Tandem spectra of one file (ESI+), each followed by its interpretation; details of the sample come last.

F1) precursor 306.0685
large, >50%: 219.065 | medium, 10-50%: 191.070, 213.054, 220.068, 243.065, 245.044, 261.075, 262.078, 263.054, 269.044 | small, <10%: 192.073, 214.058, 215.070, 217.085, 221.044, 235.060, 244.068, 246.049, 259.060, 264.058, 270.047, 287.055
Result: Tentative composition C15H13O7+. The selected precursor is its M+1 isotope peak. Estimated probability 0.68. Elutes at 218 s.

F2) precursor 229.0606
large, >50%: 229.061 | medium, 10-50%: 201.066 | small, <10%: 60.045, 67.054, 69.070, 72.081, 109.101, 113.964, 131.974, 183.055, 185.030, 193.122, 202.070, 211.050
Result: Tentative composition C12H9N2O3+. The call may need more than this one scan. Estimated probability 0.83. Elutes at 218 s.
Peak assignments: 229.061: C12H9N2O3+ precursor; 211.050: C12H7N2O2+; 201.066: C11H9N2O2+; 183.055: C11H7N2O+
Candidates for C12H8N2O3 [M+H]+, with the chance of each: 0.11 1-hydroxy-9H-pyrido[3,4-b]indole-3-carboxylic acid, O=C(O)c1cc2c([nH]c3ccccc32)c(O)n1; 0.89 something else

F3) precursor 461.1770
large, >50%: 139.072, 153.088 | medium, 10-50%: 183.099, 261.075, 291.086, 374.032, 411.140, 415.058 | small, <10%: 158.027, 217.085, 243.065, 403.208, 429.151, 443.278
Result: Tentative composition C22H30NaO9+. This ion alone may not settle the call. Estimated probability 0.75. Elutes at 218 s.
Peak assignments: 429.151: C21H26NaO8+; 291.086: C15H15O6+; 261.075: C14H13O5+; 243.065: C14H11O4+; 217.085: C13H13O3+; 183.099: C8H16NaO3+; 153.088: C7H14NaO2+; 139.072: C6H12NaO2+

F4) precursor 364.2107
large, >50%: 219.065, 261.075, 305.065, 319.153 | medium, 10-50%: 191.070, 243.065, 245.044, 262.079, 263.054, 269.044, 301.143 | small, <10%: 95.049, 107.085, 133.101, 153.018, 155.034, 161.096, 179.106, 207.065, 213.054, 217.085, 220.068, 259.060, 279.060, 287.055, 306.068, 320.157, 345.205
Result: Likely formula C20H26O5 ([M+NH4]+, ion C20H30NO5+). Much of the strong signal is not assigned to this ion. Elutes at 219 s.

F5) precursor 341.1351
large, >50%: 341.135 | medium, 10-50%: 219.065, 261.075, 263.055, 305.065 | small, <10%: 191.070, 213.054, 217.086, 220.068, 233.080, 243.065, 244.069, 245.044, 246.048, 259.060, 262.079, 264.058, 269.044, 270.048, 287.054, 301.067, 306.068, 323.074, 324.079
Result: Tentative composition C18H22NaO5+. A better scan would help confirm this. Elutes at 220 s.

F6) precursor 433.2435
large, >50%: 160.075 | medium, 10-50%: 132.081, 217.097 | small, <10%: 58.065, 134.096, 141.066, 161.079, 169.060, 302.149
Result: Tentative composition C22H33N4O5+. Estimated probability 0.67. Elutes at 220 s.
Peak assignments: 302.149: C16H20N3O3+; 217.097: C12H13N2O2+; 169.060: C7H9N2O3+; 160.075: C10H10NO+; 134.096: C9H12N+; 132.081: C9H10N+; 58.065: C3H8N+
Candidates for C22H32N4O5 [M+H]+, with the chance of each: 0.22 CC(C)CC1NC(=O)C(C)N(C)C(=O)CNC(=O)C(C(O)c2ccccc2)N(C)C1=O; 0.78 something else

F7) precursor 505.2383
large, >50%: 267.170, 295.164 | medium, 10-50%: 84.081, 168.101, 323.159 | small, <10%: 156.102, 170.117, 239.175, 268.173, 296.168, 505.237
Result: Formula candidates: C22H37N2O11+, score 0.81; C23H41N2O6S2+, score 0.16. The first would be C22H36N2O11 as [M+H]+. Assuming C22H37N2O11+: peaks explained: 323.159 C16H23N2O5+, 295.164 C15H23N2O4+, 267.170 C14H23N2O3+, 170.117 C9H16NO2+, 168.101 C9H14NO2+, 84.081 C5H10N+. Elutes at 220 s.

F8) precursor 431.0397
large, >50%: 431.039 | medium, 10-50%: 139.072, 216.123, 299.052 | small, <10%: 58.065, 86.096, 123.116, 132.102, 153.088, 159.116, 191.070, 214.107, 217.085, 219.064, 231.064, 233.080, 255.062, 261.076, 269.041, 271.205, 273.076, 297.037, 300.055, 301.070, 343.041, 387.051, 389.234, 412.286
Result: Losses from the precursor: CO2 to 387.051. Low-mass fragments fit 159.116 C12H15+, 132.102 C6H14NO2+, 123.116 C9H15+, 86.096 C5H12N+, 58.065 C3H8N+. Often a marker: 86.096 (leucine or isoleucine immonium); isomers are possible. Elutes at 220 s.

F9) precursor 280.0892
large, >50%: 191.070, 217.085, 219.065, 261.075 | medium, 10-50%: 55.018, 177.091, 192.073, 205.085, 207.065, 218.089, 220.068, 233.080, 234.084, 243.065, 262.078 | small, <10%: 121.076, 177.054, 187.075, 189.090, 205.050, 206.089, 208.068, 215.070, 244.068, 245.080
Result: Tentative composition C14H15O6+. The selected precursor is its M+1 isotope peak. Estimated probability 0.54. Elutes at 220 s.

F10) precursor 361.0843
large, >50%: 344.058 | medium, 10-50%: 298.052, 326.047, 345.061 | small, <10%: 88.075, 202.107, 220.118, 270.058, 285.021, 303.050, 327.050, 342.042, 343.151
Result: Tentative composition C17H17N2O5S+. Estimated probability 0.65. Elutes at 221 s.
Peak assignments: 344.058: C17H14NO5S+; 326.047: C17H12NO4S+; 298.052: C16H12NO3S+; 285.021: C15H9O4S+; 270.058: C15H12NO2S+

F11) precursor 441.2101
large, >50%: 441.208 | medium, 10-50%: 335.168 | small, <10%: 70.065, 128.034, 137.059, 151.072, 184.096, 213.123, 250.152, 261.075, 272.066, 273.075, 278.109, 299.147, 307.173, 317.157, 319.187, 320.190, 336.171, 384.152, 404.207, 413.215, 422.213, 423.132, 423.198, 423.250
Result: Likely formula C21H30N4O5 ([M+Na]+, ion C21H30N4NaO5+). Class: Carboxylic acids and derivatives. Estimated probability 0.77. Elutes at 222 s.
Peak assignments: 441.208: C21H30N4NaO5+ precursor; 423.198: C21H28N4NaO4+; 413.215: C20H30N4NaO4+; 384.152: C18H23N3NaO5+; 335.168: C14H24N4NaO4+; 319.187: C17H28NaO4+; 317.157: C14H22N4NaO3+; 307.173: C13H24N4NaO3+; 299.147: C14H20N4NaO2+; 273.075: C15H13O5+; 272.066: C13H10N3O4+; 261.075: C14H13O5+; 250.152: C11H21N3NaO2+; 213.123: C10H17N2O3+; 184.096: C9H14NO3+; 151.072: C7H12NaO2+; 137.059: C8H9O2+; 128.034: C5H6NO3+; 70.065: C4H8N+

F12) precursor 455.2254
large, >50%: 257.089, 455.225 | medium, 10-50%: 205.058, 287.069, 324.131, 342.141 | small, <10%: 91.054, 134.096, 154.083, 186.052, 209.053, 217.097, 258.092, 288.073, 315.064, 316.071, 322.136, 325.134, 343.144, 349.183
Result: Tentative composition C21H36NaO9+. A better scan would help confirm this. Elutes at 222 s.

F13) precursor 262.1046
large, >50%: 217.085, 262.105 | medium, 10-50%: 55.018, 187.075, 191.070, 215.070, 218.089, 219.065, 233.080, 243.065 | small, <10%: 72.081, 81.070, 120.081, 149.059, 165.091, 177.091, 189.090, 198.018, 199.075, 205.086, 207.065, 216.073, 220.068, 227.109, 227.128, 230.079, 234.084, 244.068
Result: Tentative composition C12H17NNaO4+. A better scan would help confirm this. Elutes at 224 s.

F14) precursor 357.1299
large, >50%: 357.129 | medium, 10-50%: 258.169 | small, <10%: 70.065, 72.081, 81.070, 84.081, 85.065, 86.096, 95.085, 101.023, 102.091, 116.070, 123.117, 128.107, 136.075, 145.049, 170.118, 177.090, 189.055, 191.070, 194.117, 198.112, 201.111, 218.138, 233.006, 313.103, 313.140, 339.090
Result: Losses from the precursor: CO2 to 313.140. Low-mass fragments fit 170.118 C9H16NO2+, 145.049 C6H9O4+, 136.075 C8H10NO+, 128.107 C7H14NO+, 123.117 C9H15+, 116.070 C5H10NO2+, 102.091 C5H12NO+, 101.023 C4H5O3+, 95.085 C7H11+, 86.096 C5H12N+, 85.065 C5H9O+, 84.081 C5H10N+, 81.070 C6H9+, 72.081 C4H10N+, 70.065 C4H8N+. Elutes at 225 s.

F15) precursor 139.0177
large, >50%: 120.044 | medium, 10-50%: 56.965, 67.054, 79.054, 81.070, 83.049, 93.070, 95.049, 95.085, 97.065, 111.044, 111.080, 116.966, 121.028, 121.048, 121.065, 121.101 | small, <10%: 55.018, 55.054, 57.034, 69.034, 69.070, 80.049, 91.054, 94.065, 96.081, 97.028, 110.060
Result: Low-mass fragments fit 55.054 C4H7+. Elutes at 225 s.

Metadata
Source: Alternaria
MS platform: Q Exactive
This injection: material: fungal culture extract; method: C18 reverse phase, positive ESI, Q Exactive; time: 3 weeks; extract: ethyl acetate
Dataset: Chemical and Genetic Fungal Diversity
MassIVE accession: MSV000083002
